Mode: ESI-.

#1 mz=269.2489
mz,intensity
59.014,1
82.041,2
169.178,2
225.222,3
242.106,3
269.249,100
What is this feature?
Ion C17H33O2-, likely [M-H]- of C17H34O2; structure open. Energy setting: 27.5.

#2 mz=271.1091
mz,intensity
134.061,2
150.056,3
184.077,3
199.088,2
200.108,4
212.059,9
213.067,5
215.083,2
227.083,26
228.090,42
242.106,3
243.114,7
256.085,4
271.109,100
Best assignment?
Ion C15H15N2O3-, likely [M-H]- of C15H16N2O3; structure open. Estimated probability 0.98. Energy setting: 27.5.
Assigned peaks: 271.109: C15H15N2O3- precursor | 243.114: C14H15N2O2- (CO lost) | 227.083: C13H11N2O2- (C2H4O lost) | 215.083: C12H11N2O2- (C3H4O lost) | 213.067: C12H9N2O2- (C3H6O lost) | 212.059: C12H8N2O2-• | 200.108: C13H14NO- (C2HNO2 lost) | 199.088: C12H11N2O- (C3H4O2 lost) | 184.077: C12H10NO- (C3H5NO2 lost) | 150.056: C8H8NO2- (C7H7NO lost) | 134.061: C8H8NO- (C7H7NO2 lost)

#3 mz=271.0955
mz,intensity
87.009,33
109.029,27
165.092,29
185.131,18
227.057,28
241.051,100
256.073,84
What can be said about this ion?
By mass alone: 109.029 C6H5O2-, 87.009 C3H3O3-. Energy setting: 27.5.

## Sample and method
Source given for the study: Astragalus membranaceus
MS platform: Q Exactive
Data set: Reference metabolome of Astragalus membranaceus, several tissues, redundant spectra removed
